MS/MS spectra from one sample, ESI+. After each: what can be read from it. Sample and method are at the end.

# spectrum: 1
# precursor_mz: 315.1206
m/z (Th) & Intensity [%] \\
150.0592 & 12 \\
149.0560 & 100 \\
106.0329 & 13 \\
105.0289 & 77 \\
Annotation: Composition C18H19O5+; not identified further. This scan alone may not settle the call. Much of the strong signal is not assigned to this ion. Retention 482 s.

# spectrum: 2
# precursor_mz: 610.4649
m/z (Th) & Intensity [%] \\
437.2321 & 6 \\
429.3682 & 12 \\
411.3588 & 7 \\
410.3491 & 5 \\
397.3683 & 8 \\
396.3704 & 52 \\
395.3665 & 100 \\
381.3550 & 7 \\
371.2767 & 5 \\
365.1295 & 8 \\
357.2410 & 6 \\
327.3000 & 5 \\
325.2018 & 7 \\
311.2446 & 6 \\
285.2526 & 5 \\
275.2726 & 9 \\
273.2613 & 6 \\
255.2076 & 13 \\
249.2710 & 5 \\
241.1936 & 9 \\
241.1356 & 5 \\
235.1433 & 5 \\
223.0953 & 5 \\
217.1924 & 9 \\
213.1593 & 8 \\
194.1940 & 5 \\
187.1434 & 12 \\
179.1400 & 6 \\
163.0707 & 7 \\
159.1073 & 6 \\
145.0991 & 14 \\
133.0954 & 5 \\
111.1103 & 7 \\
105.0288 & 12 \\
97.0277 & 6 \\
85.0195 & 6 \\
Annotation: Best ion formula, uncertain: C35H64NO7+. This scan alone may not settle the call. Much of the strong signal is not assigned to this ion. Retention 482 s.

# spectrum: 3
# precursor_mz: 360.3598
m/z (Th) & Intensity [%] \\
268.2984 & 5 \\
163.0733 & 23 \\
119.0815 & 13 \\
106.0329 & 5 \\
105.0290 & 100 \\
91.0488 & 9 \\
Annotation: Composition C25H46N+; not identified further. This scan alone may not settle the call. Much of the strong signal is not assigned to this ion. Retention 485 s.

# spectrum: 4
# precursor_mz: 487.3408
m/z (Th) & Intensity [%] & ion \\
471.3380 & 6 &  \\
470.3312 & 22 &  \\
469.3320 & 100 & C30H45O4+ (H2O lost) \\
441.3196 & 5 &  \\
424.3311 & 8 &  \\
423.3265 & 29 & C29H43O2+ (CH2O2 + H2O lost) \\
381.3130 & 18 & C27H41O+ \\
381.2735 & 7 &  \\
373.2268 & 5 &  \\
369.2517 & 5 &  \\
339.2592 & 5 &  \\
331.2025 & 6 &  \\
313.2502 & 10 & C22H33O+ \\
297.1712 & 4 &  \\
285.1852 & 7 & C19H25O2+ \\
243.1821 & 4 &  \\
219.1336 & 5 &  \\
217.1525 & 7 &  \\
213.1584 & 5 &  \\
211.1432 & 5 &  \\
191.1427 & 5 & C13H19O+ \\
181.1175 & 4 &  \\
175.1460 & 4 &  \\
149.0926 & 5 &  \\
113.0171 & 7 &  \\
95.1126 & 5 &  \\
Annotation: C30H47O5+; most likely C30H46O5 as [M+H]+. No structure assigned. Estimated probability 0.86. Retention 486 s.

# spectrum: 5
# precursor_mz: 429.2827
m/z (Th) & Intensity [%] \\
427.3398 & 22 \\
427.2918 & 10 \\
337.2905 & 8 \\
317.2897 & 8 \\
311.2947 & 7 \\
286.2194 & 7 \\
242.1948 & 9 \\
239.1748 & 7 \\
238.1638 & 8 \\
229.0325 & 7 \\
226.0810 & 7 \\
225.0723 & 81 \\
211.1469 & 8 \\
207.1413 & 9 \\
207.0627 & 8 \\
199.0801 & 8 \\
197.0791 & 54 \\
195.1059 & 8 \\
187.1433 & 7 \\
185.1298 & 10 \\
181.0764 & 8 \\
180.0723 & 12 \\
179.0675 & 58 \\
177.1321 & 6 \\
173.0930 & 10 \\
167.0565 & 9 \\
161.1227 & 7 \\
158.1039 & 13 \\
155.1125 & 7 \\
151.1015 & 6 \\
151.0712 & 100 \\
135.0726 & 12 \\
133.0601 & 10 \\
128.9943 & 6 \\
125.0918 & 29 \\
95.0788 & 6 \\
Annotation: Best ion formula, uncertain: C23H41O7+. This scan alone may not settle the call. Much of the strong signal is not assigned to this ion. Retention 488 s.

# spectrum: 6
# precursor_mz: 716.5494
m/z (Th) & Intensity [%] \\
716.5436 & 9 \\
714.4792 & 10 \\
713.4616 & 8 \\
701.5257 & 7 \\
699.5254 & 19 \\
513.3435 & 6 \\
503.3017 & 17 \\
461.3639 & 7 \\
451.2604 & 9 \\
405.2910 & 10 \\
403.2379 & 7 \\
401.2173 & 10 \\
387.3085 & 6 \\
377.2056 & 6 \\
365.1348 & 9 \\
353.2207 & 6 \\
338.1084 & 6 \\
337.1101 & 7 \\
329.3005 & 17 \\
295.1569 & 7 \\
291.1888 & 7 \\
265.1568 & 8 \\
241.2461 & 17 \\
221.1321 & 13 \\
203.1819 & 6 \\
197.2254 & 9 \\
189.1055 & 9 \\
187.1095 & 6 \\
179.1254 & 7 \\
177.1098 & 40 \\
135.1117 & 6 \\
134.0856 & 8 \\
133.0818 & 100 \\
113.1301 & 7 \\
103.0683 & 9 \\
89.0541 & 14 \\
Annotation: Best ion formula, uncertain: C36H78NO12+. This scan alone may not settle the call. Much of the strong signal is not assigned to this ion. Retention 489 s.

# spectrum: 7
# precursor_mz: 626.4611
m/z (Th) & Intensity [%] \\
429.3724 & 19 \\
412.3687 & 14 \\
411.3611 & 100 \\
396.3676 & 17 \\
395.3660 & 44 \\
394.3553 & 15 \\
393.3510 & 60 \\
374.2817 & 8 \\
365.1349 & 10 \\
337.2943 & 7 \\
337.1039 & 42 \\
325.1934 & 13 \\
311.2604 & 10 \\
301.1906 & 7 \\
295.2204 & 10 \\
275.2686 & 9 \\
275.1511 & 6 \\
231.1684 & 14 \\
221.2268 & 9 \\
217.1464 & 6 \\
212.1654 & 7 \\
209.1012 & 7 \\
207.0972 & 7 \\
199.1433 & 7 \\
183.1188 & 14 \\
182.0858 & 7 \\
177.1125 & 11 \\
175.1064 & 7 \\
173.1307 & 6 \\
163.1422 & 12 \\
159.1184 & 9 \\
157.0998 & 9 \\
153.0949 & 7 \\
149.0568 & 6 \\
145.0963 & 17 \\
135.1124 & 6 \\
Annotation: Low-mass fragments fit 145.0963 C6H13N2O2+, 135.1124 C5H15N2O2+. No formula scored well. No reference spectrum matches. Retention 492 s.

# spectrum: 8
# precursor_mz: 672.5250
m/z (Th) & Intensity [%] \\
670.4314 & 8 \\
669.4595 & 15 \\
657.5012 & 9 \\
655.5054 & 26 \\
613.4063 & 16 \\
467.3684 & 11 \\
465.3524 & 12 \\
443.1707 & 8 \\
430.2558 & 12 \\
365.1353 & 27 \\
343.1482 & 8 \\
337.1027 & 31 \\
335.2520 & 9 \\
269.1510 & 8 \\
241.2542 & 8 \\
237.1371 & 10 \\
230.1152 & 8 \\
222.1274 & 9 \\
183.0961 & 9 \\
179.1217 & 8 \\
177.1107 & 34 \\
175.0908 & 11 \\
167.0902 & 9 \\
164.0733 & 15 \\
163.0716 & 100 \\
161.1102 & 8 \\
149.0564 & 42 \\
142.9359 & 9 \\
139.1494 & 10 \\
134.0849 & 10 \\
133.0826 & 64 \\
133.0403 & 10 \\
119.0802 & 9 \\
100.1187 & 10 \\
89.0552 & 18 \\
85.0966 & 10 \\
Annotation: Best ion formula, uncertain: C34H74NO11+. This scan alone may not settle the call. Much of the strong signal is not assigned to this ion. Retention 493 s.

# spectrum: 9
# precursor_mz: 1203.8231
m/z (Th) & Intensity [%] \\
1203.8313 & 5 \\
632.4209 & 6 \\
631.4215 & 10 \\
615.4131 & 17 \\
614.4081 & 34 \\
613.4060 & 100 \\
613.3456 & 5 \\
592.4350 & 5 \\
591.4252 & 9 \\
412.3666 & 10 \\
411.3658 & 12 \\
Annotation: Composition C70H116NaO14+; not identified further. Another ion of the same compound would help confirm this. Much of the strong signal is not assigned to this ion. Retention 495 s.

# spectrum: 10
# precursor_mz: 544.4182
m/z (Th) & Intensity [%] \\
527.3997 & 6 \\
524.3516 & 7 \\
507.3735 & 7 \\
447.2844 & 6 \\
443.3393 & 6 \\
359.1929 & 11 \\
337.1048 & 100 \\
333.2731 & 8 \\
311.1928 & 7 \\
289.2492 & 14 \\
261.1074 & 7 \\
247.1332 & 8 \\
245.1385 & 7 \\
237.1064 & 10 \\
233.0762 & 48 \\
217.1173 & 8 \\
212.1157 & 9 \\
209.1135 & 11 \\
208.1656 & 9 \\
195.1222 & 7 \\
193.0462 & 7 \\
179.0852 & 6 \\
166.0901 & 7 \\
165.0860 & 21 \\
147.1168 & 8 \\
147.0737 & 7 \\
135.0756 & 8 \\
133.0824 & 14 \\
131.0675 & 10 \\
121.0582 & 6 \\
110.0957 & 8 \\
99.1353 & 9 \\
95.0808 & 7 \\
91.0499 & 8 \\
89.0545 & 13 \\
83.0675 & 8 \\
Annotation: Best ion formula, uncertain: C30H58NO7+. This scan alone may not settle the call. Much of the strong signal is not assigned to this ion. Retention 495 s.

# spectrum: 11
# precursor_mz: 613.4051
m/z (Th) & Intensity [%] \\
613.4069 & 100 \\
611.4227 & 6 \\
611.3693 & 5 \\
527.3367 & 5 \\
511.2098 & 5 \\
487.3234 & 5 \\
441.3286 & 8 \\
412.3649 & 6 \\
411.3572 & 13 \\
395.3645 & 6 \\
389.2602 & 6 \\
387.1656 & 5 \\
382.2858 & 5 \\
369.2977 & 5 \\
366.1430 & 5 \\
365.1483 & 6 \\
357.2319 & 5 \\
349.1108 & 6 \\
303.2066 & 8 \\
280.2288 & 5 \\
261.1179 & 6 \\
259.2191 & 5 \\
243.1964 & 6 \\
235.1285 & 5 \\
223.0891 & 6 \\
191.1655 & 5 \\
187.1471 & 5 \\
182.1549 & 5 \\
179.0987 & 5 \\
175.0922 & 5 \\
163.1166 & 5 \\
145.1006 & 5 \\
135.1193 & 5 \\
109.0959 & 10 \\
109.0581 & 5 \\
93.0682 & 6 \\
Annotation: Best ion formula, uncertain: C35H58NaO7+. This scan alone may not settle the call. Retention 496 s.

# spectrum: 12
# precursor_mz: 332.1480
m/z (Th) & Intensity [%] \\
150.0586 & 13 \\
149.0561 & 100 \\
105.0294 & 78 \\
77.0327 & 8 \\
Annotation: Composition C18H22NO5+; not identified further. Another ion of the same compound would help confirm this. Much of the strong signal is not assigned to this ion. Retention 499 s.

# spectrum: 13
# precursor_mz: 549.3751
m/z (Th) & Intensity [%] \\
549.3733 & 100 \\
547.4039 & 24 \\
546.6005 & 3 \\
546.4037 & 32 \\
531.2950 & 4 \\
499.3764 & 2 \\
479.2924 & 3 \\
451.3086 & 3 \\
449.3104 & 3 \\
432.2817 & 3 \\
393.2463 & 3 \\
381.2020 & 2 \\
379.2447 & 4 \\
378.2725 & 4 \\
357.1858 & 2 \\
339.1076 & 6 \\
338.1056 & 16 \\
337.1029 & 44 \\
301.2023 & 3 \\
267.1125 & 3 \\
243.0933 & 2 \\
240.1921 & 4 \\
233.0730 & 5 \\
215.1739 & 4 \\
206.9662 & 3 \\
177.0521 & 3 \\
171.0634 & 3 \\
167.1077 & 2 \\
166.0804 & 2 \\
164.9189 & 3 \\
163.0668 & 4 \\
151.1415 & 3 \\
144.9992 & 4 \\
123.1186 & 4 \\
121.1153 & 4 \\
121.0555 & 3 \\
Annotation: Best ion formula, uncertain: C30H54NaO7+. Another ion of the same compound would help confirm this. Much of the strong signal is not assigned to this ion. Retention 500 s.

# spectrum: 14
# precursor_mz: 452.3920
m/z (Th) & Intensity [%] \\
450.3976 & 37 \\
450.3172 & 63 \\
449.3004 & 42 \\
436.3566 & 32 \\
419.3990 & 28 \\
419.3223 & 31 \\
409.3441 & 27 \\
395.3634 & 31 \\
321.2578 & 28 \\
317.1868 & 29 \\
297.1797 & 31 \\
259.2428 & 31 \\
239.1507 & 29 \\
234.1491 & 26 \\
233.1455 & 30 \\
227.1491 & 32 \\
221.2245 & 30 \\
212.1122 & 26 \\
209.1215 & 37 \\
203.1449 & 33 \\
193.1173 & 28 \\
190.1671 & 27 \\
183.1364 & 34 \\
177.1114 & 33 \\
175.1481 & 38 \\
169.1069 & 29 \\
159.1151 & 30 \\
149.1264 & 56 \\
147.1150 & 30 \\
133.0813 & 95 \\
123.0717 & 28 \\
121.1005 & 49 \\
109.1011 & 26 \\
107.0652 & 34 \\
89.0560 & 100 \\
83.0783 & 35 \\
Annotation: Low-mass fragments fit 121.1005 C9H13+, 109.1011 C8H13+. No formula scored well. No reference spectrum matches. Retention 504 s.

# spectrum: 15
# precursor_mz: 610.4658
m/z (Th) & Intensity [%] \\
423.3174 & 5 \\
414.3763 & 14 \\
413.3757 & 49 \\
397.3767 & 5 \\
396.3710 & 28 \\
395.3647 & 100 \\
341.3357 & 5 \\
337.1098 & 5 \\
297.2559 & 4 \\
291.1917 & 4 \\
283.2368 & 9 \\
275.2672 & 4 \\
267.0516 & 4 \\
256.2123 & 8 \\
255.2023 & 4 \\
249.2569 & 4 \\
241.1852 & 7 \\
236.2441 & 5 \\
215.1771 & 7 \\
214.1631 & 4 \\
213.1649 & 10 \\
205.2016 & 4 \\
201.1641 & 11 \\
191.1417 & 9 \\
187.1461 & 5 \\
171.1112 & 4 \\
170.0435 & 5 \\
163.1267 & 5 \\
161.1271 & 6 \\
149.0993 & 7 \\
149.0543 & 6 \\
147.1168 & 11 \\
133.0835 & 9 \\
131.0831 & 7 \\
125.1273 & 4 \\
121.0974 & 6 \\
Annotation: C35H64NO7+; most likely C35H60O7 as [M+NH4]+. No structure assigned. Retention 505 s.

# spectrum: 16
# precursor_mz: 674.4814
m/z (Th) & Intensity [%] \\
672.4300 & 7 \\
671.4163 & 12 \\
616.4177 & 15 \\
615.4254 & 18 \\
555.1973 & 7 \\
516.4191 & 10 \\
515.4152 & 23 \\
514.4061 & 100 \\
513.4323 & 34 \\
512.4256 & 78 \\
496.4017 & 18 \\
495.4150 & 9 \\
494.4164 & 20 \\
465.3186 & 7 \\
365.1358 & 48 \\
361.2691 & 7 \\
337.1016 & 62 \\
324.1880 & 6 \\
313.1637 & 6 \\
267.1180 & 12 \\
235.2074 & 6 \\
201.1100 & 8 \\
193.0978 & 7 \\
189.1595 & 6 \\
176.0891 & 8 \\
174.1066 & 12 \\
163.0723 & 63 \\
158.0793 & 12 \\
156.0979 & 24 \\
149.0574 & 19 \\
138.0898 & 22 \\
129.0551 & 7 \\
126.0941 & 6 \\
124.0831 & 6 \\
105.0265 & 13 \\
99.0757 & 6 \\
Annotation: Best ion formula, uncertain: C36H68NO10+. This scan alone may not settle the call. Retention 505 s.

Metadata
Sample origin: Homo sapiens
MS platform: maXis
Study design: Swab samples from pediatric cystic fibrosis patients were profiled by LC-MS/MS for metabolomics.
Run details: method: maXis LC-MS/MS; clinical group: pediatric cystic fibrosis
Data set: Pediatric CF samples
Accession: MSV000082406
